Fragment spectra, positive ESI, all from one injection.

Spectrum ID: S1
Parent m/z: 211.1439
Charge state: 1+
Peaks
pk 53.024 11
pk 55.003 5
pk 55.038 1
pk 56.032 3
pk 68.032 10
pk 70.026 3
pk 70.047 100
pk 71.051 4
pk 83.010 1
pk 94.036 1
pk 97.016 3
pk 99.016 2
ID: Tentative composition C11H19N2O2+. Much of the strong signal is not assigned to this ion. tR 75 s.

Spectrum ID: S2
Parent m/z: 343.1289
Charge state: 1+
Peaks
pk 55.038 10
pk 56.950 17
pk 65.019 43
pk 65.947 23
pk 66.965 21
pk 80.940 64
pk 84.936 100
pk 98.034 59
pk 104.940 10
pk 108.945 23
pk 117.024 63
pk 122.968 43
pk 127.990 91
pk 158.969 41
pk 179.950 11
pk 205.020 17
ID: Tentative composition C16H20N2NaO5+. Another ion of the same compound would help confirm this. Much of the strong signal is not assigned to this ion. tR 66 s.

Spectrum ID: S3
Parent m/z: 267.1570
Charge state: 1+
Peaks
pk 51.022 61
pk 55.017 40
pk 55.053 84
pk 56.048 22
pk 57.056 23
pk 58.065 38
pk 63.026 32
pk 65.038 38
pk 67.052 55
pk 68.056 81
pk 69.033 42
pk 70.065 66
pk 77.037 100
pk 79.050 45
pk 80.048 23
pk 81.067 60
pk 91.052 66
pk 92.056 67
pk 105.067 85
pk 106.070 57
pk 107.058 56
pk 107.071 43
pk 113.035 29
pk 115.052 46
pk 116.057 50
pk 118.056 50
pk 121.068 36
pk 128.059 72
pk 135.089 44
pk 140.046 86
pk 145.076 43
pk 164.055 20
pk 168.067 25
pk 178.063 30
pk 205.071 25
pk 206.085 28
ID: Fragments with one fitting formula: 70.065 C4H8N+, 58.065 C3H8N+, 56.048 C3H6N+, 55.053 C4H7+, 55.017 C3H3O+. tR 86 s.

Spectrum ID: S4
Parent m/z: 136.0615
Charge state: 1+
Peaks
pk 51.940 7
pk 55.032 19
pk 55.935 36
pk 65.012 100 C3HN2+ (loss of C2H5N3)
pk 66.020 21
pk 76.005 10
pk 77.035 19
pk 79.938 10
ID: Composition C5H6N5+; not identified further. A better scan would help confirm this. Confidence 0.98. tR 72 s.

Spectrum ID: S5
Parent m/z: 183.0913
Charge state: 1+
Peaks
pk 50.013 7
pk 51.021 3
pk 63.022 85 C5H3+
pk 64.016 5
pk 64.028 6
pk 65.037 33 C5H5+
pk 66.042 7
pk 74.014 21
pk 75.021 25
pk 77.039 22 C6H5+
pk 78.039 5
pk 86.009 5
pk 87.009 4
pk 87.022 12
pk 88.028 17
pk 89.037 100 C7H5+ (loss of C5H6N2)
pk 90.042 15
pk 101.036 5
pk 103.029 3
pk 104.049 9 C7H6N+ (loss of C5H5N)
pk 113.039 7 C9H5+ (loss of C3H6N2)
pk 114.043 27
pk 115.054 37 C9H7+ (loss of C3H4N2)
pk 116.056 8
pk 117.058 6
pk 126.044 2
pk 127.051 31
pk 128.058 23
pk 140.048 33 C10H6N+ (loss of C2H5N)
pk 141.052 5
pk 142.045 4
pk 142.059 7
pk 153.056 3
pk 154.062 6
pk 155.067 4
pk 180.062 2
ID: Tentatively Harman, Cc1nccc2c1[nH]c1ccccc12 (C12H10N2, [M+H]+). Confidence 0.53. tR 70 s.
Ranked candidates for C12H10N2 [M+H]+: Harman, Cc1nccc2c1[nH]c1ccccc12 53% | Marinoquinoline A, Cc1nc2ccccc2c2cc[nH]c12 3% | not listed 44%

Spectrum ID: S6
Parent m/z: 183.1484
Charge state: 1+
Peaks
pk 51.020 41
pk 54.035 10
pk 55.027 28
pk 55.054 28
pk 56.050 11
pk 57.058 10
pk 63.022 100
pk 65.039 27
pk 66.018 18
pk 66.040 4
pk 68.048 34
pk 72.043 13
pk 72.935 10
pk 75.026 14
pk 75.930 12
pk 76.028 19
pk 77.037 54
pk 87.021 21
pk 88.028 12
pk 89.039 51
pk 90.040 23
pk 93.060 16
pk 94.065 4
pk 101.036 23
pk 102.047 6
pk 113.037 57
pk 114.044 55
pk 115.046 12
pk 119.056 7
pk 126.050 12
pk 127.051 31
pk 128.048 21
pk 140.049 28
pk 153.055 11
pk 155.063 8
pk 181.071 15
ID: Tentative composition C10H19N2O+. A better scan would help confirm this. Much of the strong signal is not assigned to this ion. tR 73 s.

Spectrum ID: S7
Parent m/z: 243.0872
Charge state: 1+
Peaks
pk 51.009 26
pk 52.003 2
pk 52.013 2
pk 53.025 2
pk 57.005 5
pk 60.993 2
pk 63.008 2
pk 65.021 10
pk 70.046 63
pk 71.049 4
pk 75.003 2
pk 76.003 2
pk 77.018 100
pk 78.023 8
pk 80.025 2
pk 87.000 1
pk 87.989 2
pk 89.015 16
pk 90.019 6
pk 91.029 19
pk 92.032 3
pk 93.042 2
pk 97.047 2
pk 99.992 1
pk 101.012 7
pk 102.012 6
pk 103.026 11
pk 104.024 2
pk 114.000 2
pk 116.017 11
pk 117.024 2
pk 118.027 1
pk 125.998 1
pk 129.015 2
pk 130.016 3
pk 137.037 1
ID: Composition C12H11N4O2+; not identified further. A better scan would help confirm this. Much of the strong signal is not assigned to this ion. tR 81 s.

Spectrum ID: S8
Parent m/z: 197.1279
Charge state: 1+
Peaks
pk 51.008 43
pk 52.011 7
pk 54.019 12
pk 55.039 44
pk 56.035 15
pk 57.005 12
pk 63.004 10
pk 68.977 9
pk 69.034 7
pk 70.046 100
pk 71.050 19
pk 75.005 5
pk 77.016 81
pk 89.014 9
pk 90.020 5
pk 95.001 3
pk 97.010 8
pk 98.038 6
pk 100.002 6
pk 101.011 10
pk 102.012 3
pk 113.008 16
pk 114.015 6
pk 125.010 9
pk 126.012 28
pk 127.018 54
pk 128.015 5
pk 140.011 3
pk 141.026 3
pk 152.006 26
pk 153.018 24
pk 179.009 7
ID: Tentative composition C10H17N2O2+. A better scan would help confirm this. Much of the strong signal is not assigned to this ion. tR 65 s.

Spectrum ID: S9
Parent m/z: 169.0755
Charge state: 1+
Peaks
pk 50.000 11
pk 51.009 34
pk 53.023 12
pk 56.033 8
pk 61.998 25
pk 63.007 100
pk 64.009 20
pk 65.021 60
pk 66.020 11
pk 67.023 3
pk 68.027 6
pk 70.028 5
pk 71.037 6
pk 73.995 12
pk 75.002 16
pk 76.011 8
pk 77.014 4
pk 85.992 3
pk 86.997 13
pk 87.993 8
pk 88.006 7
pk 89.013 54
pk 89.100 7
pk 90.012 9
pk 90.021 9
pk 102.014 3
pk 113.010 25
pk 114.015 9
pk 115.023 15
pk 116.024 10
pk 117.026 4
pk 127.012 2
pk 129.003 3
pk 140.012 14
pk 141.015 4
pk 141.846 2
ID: Composition C11H9N2+; not identified further. A better scan would help confirm this. Much of the strong signal is not assigned to this ion. tR 67 s.

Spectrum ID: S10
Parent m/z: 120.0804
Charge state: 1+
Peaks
pk 50.001 61 C3N+ (loss of C5H10)
pk 51.009 100
pk 52.014 4
pk 57.026 8
pk 58.965 7
pk 60.992 14
pk 61.999 18
pk 65.018 20
pk 66.022 12
pk 72.987 4
pk 73.994 14
pk 74.996 7
pk 89.017 5
ID: Composition C8H10N+; not identified further. A better scan would help confirm this. Confidence 0.90. tR 79 s.

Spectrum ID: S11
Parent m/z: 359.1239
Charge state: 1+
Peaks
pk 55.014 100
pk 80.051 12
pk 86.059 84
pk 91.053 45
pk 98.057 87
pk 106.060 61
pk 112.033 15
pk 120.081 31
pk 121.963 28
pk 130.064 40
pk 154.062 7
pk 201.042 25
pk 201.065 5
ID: Tentative composition C22H16N4Na+. Another ion of the same compound would help confirm this. tR 69 s.

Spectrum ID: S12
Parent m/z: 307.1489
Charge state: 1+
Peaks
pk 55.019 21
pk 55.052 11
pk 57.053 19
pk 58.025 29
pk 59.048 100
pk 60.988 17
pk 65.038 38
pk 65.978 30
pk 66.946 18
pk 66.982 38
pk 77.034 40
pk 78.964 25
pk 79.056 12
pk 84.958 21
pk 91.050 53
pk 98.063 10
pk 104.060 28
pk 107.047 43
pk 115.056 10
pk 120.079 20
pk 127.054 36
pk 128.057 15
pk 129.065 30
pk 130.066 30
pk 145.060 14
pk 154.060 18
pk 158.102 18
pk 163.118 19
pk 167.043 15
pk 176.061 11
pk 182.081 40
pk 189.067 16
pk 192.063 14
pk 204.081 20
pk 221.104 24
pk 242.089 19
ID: Fragments with one fitting formula: 59.048 C3H7O+, 55.019 C3H3O+. tR 87 s.

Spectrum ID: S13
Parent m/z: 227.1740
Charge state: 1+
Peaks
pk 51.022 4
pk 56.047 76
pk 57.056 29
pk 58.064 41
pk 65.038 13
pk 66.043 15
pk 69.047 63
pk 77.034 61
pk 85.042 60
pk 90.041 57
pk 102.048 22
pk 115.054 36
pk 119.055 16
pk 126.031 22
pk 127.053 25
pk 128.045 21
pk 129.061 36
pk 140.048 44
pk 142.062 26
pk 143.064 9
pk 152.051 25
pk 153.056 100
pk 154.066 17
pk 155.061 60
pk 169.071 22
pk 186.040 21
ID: Tentative composition C12H23N2O2+. A better scan would help confirm this. Much of the strong signal is not assigned to this ion. tR 89 s.

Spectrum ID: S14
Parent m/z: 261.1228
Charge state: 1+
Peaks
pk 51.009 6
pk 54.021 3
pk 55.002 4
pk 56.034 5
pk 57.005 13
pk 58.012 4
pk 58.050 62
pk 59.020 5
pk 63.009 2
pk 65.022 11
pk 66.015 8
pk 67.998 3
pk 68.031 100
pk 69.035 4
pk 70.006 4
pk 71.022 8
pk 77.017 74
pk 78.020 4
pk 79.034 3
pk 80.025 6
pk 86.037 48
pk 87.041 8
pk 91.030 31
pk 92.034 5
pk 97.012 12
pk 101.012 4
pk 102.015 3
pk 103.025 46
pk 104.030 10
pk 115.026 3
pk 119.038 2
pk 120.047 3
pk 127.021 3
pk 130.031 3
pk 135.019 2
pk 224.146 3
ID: Tentative composition C14H17N2O3+. A better scan would help confirm this. Much of the strong signal is not assigned to this ion. tR 66 s.

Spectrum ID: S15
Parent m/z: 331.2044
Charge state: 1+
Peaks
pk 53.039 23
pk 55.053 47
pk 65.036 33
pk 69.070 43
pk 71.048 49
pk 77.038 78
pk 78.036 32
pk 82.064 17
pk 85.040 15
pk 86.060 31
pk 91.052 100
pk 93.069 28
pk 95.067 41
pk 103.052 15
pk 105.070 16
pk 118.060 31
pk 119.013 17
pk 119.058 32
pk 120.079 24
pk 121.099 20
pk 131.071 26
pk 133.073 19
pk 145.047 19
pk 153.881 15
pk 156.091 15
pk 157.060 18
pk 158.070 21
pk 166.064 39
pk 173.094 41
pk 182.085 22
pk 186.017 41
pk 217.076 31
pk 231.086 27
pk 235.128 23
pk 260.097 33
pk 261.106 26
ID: Fragments with one fitting formula: 105.070 C8H9+, 86.060 C4H8NO+, 85.040 C3H5N2O+, 69.070 C5H9+, 55.053 C4H7+, 53.039 C4H5+. tR 86 s.

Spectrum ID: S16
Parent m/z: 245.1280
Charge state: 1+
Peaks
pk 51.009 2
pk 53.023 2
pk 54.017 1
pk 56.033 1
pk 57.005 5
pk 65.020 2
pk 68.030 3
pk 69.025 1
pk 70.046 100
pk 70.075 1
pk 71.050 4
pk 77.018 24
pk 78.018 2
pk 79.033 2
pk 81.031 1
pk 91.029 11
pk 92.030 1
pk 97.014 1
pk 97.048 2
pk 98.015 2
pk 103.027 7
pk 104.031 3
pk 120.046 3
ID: Tentative composition C14H17N2O2+. A better scan would help confirm this. Much of the strong signal is not assigned to this ion. tR 80 s.

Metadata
Source: Antarctic bacteria
Mass spectrometer: Agilent QTOF
Title: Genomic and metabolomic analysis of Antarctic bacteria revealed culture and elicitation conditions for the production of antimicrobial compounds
